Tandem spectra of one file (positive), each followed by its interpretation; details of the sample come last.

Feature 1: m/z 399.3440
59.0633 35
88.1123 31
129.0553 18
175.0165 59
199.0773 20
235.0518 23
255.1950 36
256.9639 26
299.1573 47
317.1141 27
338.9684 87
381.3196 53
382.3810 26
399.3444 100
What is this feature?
Tentative composition C24H47O4+. This scan alone may not settle the call. tR 4.7 min.

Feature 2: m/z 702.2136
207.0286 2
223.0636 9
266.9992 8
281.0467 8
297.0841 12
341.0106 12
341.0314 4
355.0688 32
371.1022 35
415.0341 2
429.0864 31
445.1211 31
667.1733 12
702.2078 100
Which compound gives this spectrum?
Reads as siloxane background ion. (p = 0.95). tR 4.8 min.

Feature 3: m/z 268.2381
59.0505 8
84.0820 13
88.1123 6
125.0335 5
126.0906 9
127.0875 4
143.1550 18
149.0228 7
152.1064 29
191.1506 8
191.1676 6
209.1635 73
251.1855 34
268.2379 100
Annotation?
Mass differences fit C3H9N to 209.1635. Fragments with one fitting formula: 143.1550 C8H19N2+, 127.0875 C6H11N2O+, 88.1123 C5H14N+, 84.0820 C5H10N+, 59.0505 C3H7O+. No formula scored well. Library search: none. tR 5.2 min.

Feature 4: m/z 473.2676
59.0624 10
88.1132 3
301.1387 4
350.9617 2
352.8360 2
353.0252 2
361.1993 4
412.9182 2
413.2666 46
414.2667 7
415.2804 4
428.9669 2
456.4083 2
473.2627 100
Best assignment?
Fragments with one fitting formula: 88.1132 C5H14N+. Tentative formulas, best first: C23H41N2O6S+ (score 0.09, explains 52%). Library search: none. tR 5.3 min.

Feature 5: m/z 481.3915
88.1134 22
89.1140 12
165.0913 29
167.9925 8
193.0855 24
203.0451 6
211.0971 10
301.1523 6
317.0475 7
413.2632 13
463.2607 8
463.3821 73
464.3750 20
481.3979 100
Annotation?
Mass differences fit H2O to 463.3821. Fragments with one fitting formula: 88.1134 C5H14N+. No formula scored well. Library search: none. tR 5.5 min.

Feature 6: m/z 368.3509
88.1135 15
89.1165 7
199.9645 3
282.3153 34 C19H40N+ (loss of C4H6O2)
308.3327 4 C21H42N+ (loss of C2H4O2)
323.3132 1
326.3404 19 C21H44NO+ (loss of C2H2O)
351.2423 1
368.3524 100 C23H46NO2+ precursor
What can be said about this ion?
Ion formula C23H46NO2+; adduct and structure open. This scan alone may not settle the call. (p = 0.92). tR 5.6 min.

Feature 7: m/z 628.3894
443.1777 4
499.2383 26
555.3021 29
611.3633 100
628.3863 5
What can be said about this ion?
Mass differences fit NH3 to 611.3633. Tentative formulas, best first: C29H58NO13+ (score 0.47, explains 100%); C42H50N3O2+ (score 0.14, explains 100%). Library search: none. tR 6.0 min.

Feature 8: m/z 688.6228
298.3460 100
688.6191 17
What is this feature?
Tentative formulas, best first: C44H82NO4+ (score 0.54, explains 87%). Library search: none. tR 6.2 min.

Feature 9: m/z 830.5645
146.9830 1
625.5278 1
647.5020 11
743.4695 2
743.5000 1
771.4903 11 C43H73NaO8P+ (loss of C3H9N)
827.9373 1
830.5651 100 C46H82NNaO8P+ precursor
Annotation?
Likely formula C46H82NO8P ([M+Na]+, ion C46H82NNaO8P+). Class: Glycerophospholipids. (p = 0.73). tR 6.4 min.

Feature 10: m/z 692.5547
88.1128 1 C5H14N+
184.0728 9 C5H15NO4P+
301.1388 9 C11H26O7P+
302.1400 4
302.1585 2
413.2641 22 C19H42O7P+
414.2681 31
577.5142 16
595.2465 1
627.2766 2
692.5609 100 C38H79NO7P+ precursor
What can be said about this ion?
Tentative composition C38H79NO7P+. Class: Glycerophospholipids. This scan alone may not settle the call. (p = 0.79). tR 6.4 min.

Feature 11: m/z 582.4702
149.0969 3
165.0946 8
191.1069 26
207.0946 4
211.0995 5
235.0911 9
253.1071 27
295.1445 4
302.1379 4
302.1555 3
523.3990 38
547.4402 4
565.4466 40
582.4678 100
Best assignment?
Mass differences fit NH3 to 565.4466, C3H9N to 523.3990. Fragments with one fitting formula: 149.0969 C10H13O+. No formula scored well. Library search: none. tR 6.5 min.

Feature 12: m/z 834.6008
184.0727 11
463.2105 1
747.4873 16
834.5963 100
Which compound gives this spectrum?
Tentative composition C48H85NO8P+. tR 6.5 min.

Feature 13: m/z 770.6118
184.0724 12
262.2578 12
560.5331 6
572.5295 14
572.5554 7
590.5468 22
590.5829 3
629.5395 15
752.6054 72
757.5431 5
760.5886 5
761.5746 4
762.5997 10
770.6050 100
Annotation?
Mass differences fit H2O to 752.6054, C6H12O6 to 590.5468. No formula scored well. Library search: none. tR 6.7 min.

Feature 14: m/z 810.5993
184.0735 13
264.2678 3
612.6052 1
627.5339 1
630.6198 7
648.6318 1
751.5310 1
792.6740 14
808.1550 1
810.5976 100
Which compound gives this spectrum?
Tentative composition C44H86NNaO8P+. Class: Glycerophospholipids. (p = 0.60). tR 6.7 min.

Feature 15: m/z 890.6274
264.2667 11 C18H34N+
367.1942 7
612.5991 7
612.6190 6
630.6124 18
749.4971 8
773.5099 5
787.4628 14
792.6679 100 C48H90NO7+ (loss of H2O4S)
808.5851 30
810.6815 36 C48H92NO8+ (loss of SO3)
830.4988 43
830.5337 14
832.5859 23
Which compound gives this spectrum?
Tentative composition C48H92NO11S+. This scan alone may not settle the call. (p = 0.73). tR 6.8 min.

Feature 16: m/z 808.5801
146.9811 1 C2H5NaO4P+
603.5378 2 C39H71O4+
625.5110 11
749.5046 13 C41H75NaO8P+ (loss of C3H9N)
808.5816 100 C44H84NNaO8P+ precursor
What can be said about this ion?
Tentative composition C44H84NNaO8P+. Class: Glycerophospholipids. (p = 0.64). tR 6.9 min.

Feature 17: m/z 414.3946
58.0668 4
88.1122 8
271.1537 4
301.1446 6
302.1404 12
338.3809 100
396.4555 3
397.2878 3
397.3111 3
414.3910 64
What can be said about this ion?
Tentative formulas, best first: C25H52NO3+ (score 0.59, explains 43%). Top candidate: [M+H]+ of C25H51NO3. If C25H52NO3+: assigned ions: 338.3809 C23H48N+, 88.1122 C5H14N+. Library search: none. tR 7.1 min.

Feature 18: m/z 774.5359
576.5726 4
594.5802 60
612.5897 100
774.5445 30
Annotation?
Ion formula C43H78NNaO7P+; adduct and structure open. Another ion of the same compound would help confirm this. tR 7.3 min.

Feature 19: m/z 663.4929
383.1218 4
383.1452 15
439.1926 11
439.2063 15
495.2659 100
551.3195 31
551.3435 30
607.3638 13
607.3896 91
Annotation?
Ion formula C41H68NaO5+; adduct and structure open. Another ion of the same compound would help confirm this. tR 7.5 min.

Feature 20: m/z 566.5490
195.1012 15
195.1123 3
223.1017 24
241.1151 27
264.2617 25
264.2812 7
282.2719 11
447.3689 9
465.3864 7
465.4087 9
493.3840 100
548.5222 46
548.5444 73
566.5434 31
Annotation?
Ion formula C36H72NO3+; adduct and structure open. This scan alone may not settle the call. tR 7.5 min.

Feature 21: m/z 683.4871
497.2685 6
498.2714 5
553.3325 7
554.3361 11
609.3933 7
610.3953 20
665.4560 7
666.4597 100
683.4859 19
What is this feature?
Mass differences fit NH3 to 666.4597. Tentative formulas, best first: C43H63N4O3+ (score 0.17, explains 96%). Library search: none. tR 7.6 min.

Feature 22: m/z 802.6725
604.6031 3
622.6118 56 C40H80NO3+
640.6227 100 C40H82NO4+
802.6745 57 C46H92NO9+ precursor
Identity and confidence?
Likely the lipid HexCer 40:0;O3 (C46H91NO9, [M+H]+). (p = 0.80). tR 7.9 min.

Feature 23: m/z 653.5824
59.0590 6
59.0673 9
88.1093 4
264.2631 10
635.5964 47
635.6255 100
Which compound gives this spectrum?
Ion formula C39H77N2O5+; adduct and structure open. Another ion of the same compound would help confirm this. tR 8.0 min.

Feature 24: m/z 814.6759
184.0713 8
264.2672 10 C18H34N+
604.5946 3
616.6046 21 C41H78NO2+
634.6161 29 C41H80NO3+
651.6492 5
652.6418 19 C45H82NO+
796.6602 73 C47H90NO8+ (loss of H2O)
814.6819 100 C47H92NO9+ precursor
What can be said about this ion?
Likely the lipid HexCer 41:1;O3 (C47H91NO9, [M+H]+). (p = 0.88). tR 8.0 min.

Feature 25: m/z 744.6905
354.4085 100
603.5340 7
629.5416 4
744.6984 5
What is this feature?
Tentative formulas, best first: C48H90NO4+ (score 0.16, explains 73%). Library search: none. tR 8.6 min.

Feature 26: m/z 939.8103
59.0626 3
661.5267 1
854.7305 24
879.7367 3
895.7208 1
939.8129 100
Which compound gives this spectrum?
Tentative composition C60H108NO6+. What was isolated is the M+1 isotope of that ion. (p = 0.54). tR 10.3 min.

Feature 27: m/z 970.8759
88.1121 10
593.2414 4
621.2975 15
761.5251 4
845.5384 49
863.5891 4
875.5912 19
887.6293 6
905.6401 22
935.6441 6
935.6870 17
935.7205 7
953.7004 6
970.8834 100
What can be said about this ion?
Tentative composition C62H116NO6+. tR 10.5 min.

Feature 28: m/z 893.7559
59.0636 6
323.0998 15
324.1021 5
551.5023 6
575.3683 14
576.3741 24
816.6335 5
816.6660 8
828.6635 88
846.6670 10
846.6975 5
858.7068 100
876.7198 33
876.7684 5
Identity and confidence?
Tentative composition C58H101O6+. This scan alone may not settle the call. tR 10.6 min.

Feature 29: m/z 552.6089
338.3778 3
356.3886 100 C23H50NO+
476.2264 5
494.2420 4
552.6093 47 C37H78NO+ precursor
Identity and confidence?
Tentative composition C37H78NO+. (p = 0.90). tR 11.1 min.

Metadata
Organism or sample type: Mus musculus
Treatment: high-fat diet plus streptozotocin
Material: dorsal root ganglia
Strain: C57BL/6
Time: 16 weeks of age
Data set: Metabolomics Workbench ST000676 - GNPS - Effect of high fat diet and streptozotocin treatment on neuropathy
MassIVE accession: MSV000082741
